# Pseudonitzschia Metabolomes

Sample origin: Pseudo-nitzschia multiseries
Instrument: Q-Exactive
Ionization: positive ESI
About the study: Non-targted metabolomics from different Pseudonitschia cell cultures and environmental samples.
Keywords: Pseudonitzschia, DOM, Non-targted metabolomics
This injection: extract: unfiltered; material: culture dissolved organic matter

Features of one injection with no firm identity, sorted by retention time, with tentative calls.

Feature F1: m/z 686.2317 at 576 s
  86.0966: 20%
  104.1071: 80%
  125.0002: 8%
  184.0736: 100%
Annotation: Small ions: 104.1071 C5H14NO+, 86.0966 C5H12N+. Possible markers: 104.1071 (choline).

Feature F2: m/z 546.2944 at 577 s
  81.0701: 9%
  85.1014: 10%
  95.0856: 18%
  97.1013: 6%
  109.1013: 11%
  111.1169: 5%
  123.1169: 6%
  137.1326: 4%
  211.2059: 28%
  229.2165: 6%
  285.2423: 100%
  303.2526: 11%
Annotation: Tentatively the lipid SQMG 14:0 (C23H44O11S, [M+NH4]+).
Peak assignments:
- m/z 81.0701 C6H9+
- m/z 85.1014 C6H13+
- m/z 95.0856 C7H11+
- m/z 97.1013 C7H13+
- m/z 109.1013 C8H13+
- m/z 111.1169 C8H15+
- m/z 123.1169 C9H15+
- m/z 137.1326 C10H17+
- m/z 211.2059 C14H27O+
- m/z 229.2165 C14H29O2+
- m/z 285.2423 C17H33O3+
- m/z 303.2526 C17H35O4+

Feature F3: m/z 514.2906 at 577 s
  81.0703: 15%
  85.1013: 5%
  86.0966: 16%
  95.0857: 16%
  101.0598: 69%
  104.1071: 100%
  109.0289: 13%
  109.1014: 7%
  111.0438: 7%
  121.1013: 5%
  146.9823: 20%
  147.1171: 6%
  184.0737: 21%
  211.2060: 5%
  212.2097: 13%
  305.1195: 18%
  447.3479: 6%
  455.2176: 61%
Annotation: Likely the lipid LPC 16:2 (C24H46NO7P, [M+Na]+).
Peak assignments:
- m/z 81.0703 C6H9+
- m/z 85.1013 C6H13+
- m/z 86.0966 C5H12N+
- m/z 95.0857 C7H11+
- m/z 101.0598 C5H9O2+
- m/z 104.1071 C5H14NO+
- m/z 109.0289 C6H5O2+
- m/z 109.1014 C8H13+
- m/z 111.0438 C6H7O2+
- m/z 121.1013 C9H13+
- m/z 146.9823 C2H5NaO4P+
- m/z 147.1171 C11H15+
- m/z 211.2060 C14H27O+
- m/z 455.2176 C21H37NaO7P+

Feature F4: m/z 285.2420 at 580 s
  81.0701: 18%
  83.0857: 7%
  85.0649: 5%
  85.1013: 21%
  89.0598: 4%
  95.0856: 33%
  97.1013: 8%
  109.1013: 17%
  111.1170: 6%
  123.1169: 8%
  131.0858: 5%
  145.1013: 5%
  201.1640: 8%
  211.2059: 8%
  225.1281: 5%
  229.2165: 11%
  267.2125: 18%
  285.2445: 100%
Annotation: Tentatively the lipid MG 14:0 (C17H34O4, [M+H-H2O]+).
Peak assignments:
- m/z 81.0701 C6H9+
- m/z 83.0857 C6H11+
- m/z 85.0649 C5H9O+
- m/z 85.1013 C6H13+
- m/z 95.0856 C7H11+
- m/z 97.1013 C7H13+
- m/z 109.1013 C8H13+
- m/z 111.1170 C8H15+
- m/z 123.1169 C9H15+
- m/z 131.0858 C10H11+
- m/z 145.1013 C11H13+
- m/z 201.1640 C15H21+
- m/z 211.2059 C14H27O+
- m/z 229.2165 C14H29O2+
- m/z 285.2445 C17H33O3+ (precursor)

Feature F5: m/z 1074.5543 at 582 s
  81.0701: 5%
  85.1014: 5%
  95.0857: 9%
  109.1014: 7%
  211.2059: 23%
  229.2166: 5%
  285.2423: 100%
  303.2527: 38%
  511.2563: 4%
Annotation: Likely the lipid SQMG 14:0 (C23H44O11S, [2M+NH4]+). Another ion of the same compound would help confirm this.
Peak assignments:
- m/z 81.0701 C6H9+
- m/z 85.1014 C6H13+
- m/z 95.0857 C7H11+
- m/z 109.1014 C8H13+
- m/z 211.2059 C14H27O+
- m/z 229.2166 C14H29O2+
- m/z 285.2423 C17H33O3+
- m/z 303.2527 C17H35O4+

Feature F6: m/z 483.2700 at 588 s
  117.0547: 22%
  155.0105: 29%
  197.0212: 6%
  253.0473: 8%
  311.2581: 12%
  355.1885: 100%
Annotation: Best ion formula, uncertain: C24H39N2O8+.
Peak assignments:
- m/z 117.0547 C5H9O3+
- m/z 311.2581 C19H35O3+
- m/z 355.1885 C17H27N2O6+

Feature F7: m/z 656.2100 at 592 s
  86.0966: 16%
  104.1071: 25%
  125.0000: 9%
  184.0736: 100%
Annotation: Small ions: 104.1071 C5H14NO+, 86.0966 C5H12N+. Possible markers: 104.1071 (choline).

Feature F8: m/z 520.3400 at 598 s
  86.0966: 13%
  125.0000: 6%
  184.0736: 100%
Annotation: Likely the lipid LPC 18:2 (C26H50NO7P, [M+H]+).
Peak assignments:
- m/z 86.0966 C5H12N+
- m/z 125.0000 C2H6O4P+
- m/z 184.0736 C5H15NO4P+

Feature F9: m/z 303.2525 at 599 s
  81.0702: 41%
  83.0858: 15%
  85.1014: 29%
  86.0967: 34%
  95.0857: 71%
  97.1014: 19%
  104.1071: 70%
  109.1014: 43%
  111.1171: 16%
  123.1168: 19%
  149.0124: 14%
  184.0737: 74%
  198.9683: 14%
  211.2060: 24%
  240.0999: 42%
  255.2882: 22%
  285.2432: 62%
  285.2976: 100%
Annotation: Precursor loses H2O to 285.2432. Small ions: 111.1171 C8H15+, 97.1014 C7H13+, 95.0857 C7H11+, 86.0967 C5H12N+, 85.1014 C6H13+, 83.0858 C6H11+, 81.0702 C6H9+.

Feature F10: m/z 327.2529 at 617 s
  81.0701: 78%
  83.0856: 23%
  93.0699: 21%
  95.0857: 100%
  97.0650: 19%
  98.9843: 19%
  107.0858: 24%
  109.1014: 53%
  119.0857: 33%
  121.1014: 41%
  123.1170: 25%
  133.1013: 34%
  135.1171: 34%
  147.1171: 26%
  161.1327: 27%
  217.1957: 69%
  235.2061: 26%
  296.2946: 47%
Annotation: Tentatively the lipid MG 16:2 (C19H34O4, [M+H]+).
Peak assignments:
- m/z 81.0701 C6H9+
- m/z 83.0856 C6H11+
- m/z 93.0699 C7H9+
- m/z 95.0857 C7H11+
- m/z 97.0650 C6H9O+
- m/z 107.0858 C8H11+
- m/z 109.1014 C8H13+
- m/z 119.0857 C9H11+
- m/z 121.1014 C9H13+
- m/z 123.1170 C9H15+
- m/z 133.1013 C10H13+
- m/z 135.1171 C10H15+
- m/z 147.1171 C11H15+
- m/z 161.1327 C12H17+
- m/z 217.1957 C16H25+
- m/z 235.2061 C16H27O+

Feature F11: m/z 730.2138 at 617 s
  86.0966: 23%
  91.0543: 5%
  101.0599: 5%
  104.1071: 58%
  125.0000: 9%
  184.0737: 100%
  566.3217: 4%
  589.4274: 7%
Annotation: Tentative formulas, best first: C38H36NO14+, score 0.38. Small ions: 104.1071 C5H14NO+, 91.0543 C7H7+, 86.0966 C5H12N+. Possible markers: 104.1071 (choline).

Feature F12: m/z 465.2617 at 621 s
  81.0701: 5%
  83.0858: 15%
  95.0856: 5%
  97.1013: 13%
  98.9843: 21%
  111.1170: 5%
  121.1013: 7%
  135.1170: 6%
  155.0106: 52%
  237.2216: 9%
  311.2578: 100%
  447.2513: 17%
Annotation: Best ion formula, uncertain: C22H42O8P+.
Peak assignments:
- m/z 81.0701 C6H9+
- m/z 83.0858 C6H11+
- m/z 95.0856 C7H11+
- m/z 97.1013 C7H13+
- m/z 98.9843 H4O4P+
- m/z 111.1170 C8H15+
- m/z 121.1013 C9H13+
- m/z 135.1170 C10H15+
- m/z 155.0106 C3H8O5P+
- m/z 237.2216 C16H29O+
- m/z 311.2578 C19H35O3+
- m/z 447.2513 C22H40O7P+

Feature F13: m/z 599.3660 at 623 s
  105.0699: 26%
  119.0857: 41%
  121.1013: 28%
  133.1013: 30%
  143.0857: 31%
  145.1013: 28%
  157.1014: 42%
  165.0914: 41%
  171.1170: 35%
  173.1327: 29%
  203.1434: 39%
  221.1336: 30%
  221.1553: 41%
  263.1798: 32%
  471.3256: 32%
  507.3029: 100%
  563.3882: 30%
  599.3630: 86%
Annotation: Precursor loses HCl to 563.3882. Small ions: 173.1327 C13H17+, 171.1170 C13H15+, 157.1014 C12H13+, 145.1013 C11H13+, 143.0857 C11H11+, 133.1013 C10H13+, 121.1013 C9H13+, 119.0857 C9H11+, 105.0699 C8H9+.

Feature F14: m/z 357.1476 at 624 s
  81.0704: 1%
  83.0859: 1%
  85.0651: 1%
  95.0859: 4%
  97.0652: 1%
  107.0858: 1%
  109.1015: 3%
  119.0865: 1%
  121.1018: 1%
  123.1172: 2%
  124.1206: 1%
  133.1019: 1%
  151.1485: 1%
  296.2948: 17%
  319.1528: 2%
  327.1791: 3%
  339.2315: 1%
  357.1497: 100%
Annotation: Small ions: 151.1485 C11H19+, 133.1019 C10H13+, 123.1172 C9H15+, 121.1018 C9H13+, 119.0865 C9H11+, 109.1015 C8H13+, 107.0858 C8H11+, 97.0652 C6H9O+, 95.0859 C7H11+, 85.0651 C5H9O+, 83.0859 C6H11+, 81.0704 C6H9+.

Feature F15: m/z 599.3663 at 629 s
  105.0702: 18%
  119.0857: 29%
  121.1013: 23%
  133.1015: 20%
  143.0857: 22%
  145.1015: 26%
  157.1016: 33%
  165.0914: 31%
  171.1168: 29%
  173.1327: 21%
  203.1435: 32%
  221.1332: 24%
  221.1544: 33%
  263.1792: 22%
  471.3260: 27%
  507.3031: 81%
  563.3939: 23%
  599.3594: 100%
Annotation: Tentative formulas, best first: C29H51N4O9+, score 0.16. Small ions: 173.1327 C13H17+, 171.1168 C13H15+, 157.1016 C12H13+, 145.1015 C11H13+, 143.0857 C11H11+, 133.1015 C10H13+, 121.1013 C9H13+, 119.0857 C9H11+, 105.0702 C8H9+.

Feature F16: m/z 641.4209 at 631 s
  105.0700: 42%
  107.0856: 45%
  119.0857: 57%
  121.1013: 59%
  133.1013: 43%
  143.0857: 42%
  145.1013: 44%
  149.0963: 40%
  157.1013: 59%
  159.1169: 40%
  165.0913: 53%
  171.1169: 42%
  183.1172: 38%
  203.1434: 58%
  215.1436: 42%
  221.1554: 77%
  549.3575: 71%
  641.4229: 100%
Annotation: The ion is C42H57O5+. Likely class: Prenol lipids.
Peak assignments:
- m/z 105.0700 C8H9+
- m/z 107.0856 C8H11+
- m/z 119.0857 C9H11+
- m/z 121.1013 C9H13+
- m/z 133.1013 C10H13+
- m/z 143.0857 C11H11+
- m/z 145.1013 C11H13+
- m/z 149.0963 C10H13O+
- m/z 157.1013 C12H13+
- m/z 159.1169 C12H15+
- m/z 165.0913 C10H13O2+
- m/z 171.1169 C13H15+
- m/z 183.1172 C14H15+
- m/z 203.1434 C14H19O+
- m/z 215.1436 C15H19O+
- m/z 549.3575 C35H49O5+
- m/z 641.4229 C42H57O5+ (precursor)
Possible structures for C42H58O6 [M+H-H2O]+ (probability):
- Fucoxanthin, CC(=O)OC1CC(C)(C)C(=C=CC(C)=CC=CC(C)=CC=CC=C(C)C=CC=C(C)C(=O)CC23OC2(C)CC(O)CC3(C)C)C(C)(O)C1 (0.23)
- other (0.77)

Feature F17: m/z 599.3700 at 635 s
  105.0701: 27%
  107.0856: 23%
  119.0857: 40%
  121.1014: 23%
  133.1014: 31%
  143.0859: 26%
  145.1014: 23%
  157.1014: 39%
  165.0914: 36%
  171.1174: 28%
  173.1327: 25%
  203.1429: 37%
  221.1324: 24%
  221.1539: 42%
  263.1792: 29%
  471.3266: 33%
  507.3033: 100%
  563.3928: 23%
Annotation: Precursor loses HCl to 563.3928. Small ions: 173.1327 C13H17+, 171.1174 C13H15+, 157.1014 C12H13+, 145.1014 C11H13+, 143.0859 C11H11+, 133.1014 C10H13+, 121.1014 C9H13+, 119.0857 C9H11+, 107.0856 C8H11+, 105.0701 C8H9+.

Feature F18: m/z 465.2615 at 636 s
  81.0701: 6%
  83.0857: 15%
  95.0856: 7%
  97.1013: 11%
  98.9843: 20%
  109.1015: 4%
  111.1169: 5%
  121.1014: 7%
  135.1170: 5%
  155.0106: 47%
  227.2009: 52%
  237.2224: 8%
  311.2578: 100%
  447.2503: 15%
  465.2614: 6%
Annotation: Tentatively the lipid LPG 16:1 (C22H43O9P, [M+H-H2O]+).
Peak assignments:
- m/z 81.0701 C6H9+
- m/z 83.0857 C6H11+
- m/z 95.0856 C7H11+
- m/z 97.1013 C7H13+
- m/z 98.9843 H4O4P+
- m/z 109.1015 C8H13+
- m/z 111.1169 C8H15+
- m/z 121.1014 C9H13+
- m/z 135.1170 C10H15+
- m/z 155.0106 C3H8O5P+
- m/z 227.2009 C14H27O2+
- m/z 237.2224 C16H29O+
- m/z 311.2578 C19H35O3+
- m/z 447.2503 C22H40O7P+
- m/z 465.2614 C22H42O8P+ (precursor)

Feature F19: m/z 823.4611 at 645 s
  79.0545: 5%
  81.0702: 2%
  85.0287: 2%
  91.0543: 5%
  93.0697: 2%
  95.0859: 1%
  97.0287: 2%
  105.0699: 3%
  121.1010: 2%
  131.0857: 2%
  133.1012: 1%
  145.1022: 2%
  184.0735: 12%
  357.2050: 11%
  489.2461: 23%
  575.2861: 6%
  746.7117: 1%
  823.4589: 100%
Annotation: Small ions: 145.1022 C11H13+, 133.1012 C10H13+, 131.0857 C10H11+, 121.1010 C9H13+, 105.0699 C8H9+, 97.0287 C5H5O2+, 95.0859 C7H11+, 93.0697 C7H9+, 91.0543 C7H7+, 85.0287 C4H5O2+, 81.0702 C6H9+, 79.0545 C6H7+. Possible markers: 91.0543 (benzyl or tropylium).

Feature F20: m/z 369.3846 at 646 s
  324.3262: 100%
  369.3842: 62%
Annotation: Tentatively Stearamidopropyl dimethylamine, CCCCCCCCCCCCCCCCCC(=O)NCCCN(C)C or a related isomer (C23H48N2O, [M+H]+). Likely class: Fatty Acyls.
Peak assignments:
- m/z 324.3262 C21H42NO+
- m/z 369.3842 C23H49N2O+ (precursor)
Possible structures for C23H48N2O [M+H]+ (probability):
- Stearamidopropyl dimethylamine, CCCCCCCCCCCCCCCCCC(=O)NCCCN(C)C (0.48)
- other (0.52)

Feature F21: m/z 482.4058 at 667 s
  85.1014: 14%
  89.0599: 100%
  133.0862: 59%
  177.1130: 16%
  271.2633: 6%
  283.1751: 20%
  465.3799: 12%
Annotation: C25H56NO7+; most likely C25H52O7 as [M+NH4]+. No structure assigned.
Peak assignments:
- m/z 85.1014 C6H13+
- m/z 283.1751 C12H27O7+
- m/z 465.3799 C25H53O7+
Possible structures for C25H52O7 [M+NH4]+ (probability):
- CCCCCCCCCCCCCOCCOCCOCCOCCOCCOCCO (0.27)
- CCCCCCCCCCCC(C)OCCOCCOCCOCCOCCOCCO (in silico) (0.08)
- other (0.65)

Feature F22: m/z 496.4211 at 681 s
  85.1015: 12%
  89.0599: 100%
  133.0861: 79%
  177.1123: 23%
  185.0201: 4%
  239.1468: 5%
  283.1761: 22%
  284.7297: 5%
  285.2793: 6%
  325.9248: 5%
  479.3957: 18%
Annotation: C26H58NO7+; most likely C26H54O7 as [M+NH4]+. No structure assigned.
Peak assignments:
- m/z 85.1015 C6H13+
- m/z 283.1761 C12H27O7+
- m/z 479.3957 C26H55O7+
Possible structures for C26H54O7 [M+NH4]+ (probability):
- 3,6,9,12,15,18-Hexaoxadotriacontan-1-ol, CCCCCCCCCCCCCCOCCOCCOCCOCCOCCOCCO (0.30)
- CCCCCCCCCCCCC(C)OCCOCCOCCOCCOCCOCCO (in silico) (0.07)
- other (0.63)

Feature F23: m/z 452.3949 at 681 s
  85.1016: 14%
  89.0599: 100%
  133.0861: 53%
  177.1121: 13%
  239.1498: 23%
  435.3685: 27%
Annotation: Likely CCCCCCCCCCCCCCOCCOCCOCCOCCOCCO or a close isomer (C24H50O6, [M+NH4]+).
Peak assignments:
- m/z 85.1016 C6H13+
- m/z 239.1498 C10H23O6+
- m/z 435.3685 C24H51O6+
Possible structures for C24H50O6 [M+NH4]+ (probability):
- CCCCCCCCCCCCCCOCCOCCOCCOCCOCCO (0.73)
- other (0.27)

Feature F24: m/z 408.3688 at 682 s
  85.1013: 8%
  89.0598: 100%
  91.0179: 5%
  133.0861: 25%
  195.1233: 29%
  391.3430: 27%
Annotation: Tentatively 2-[2-[2-(2-tetradecoxyethoxy)ethoxy]ethoxy]ethanol, CCCCCCCCCCCCCCOCCOCCOCCOCCO or a related isomer (C22H46O5, [M+NH4]+).
Peak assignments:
- m/z 85.1013 C6H13+
- m/z 195.1233 C8H19O5+
- m/z 391.3430 C22H47O5+
Possible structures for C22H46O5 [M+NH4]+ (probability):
- 2-[2-[2-(2-tetradecoxyethoxy)ethoxy]ethoxy]ethanol, CCCCCCCCCCCCCCOCCOCCOCCOCCO (0.62)
- other (0.38)

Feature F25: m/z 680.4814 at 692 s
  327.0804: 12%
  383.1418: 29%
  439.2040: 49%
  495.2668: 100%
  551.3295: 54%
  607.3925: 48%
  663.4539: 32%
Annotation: [M+NH4]+ of C42H63O4P, probably Tris(2,4-di-tert-butylphenyl)phosphate, CC(C)(C)c1ccc(OP(=O)(Oc2ccc(C(C)(C)C)cc2C(C)(C)C)Oc2ccc(C(C)(C)C)cc2C(C)(C)C)c(C(C)(C)C)c1. Likely class: Organic phosphoric acids and derivatives.
Peak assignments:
- m/z 383.1418 C22H24O4P+
- m/z 439.2040 C26H32O4P+
- m/z 495.2668 C30H40O4P+
- m/z 551.3295 C34H48O4P+
- m/z 607.3925 C38H56O4P+
- m/z 663.4539 C42H64O4P+
Possible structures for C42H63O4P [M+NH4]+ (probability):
- Tris(2,4-di-tert-butylphenyl)phosphate, CC(C)(C)c1ccc(OP(=O)(Oc2ccc(C(C)(C)C)cc2C(C)(C)C)Oc2ccc(C(C)(C)C)cc2C(C)(C)C)c(C(C)(C)C)c1 (0.84)
- other (0.16)
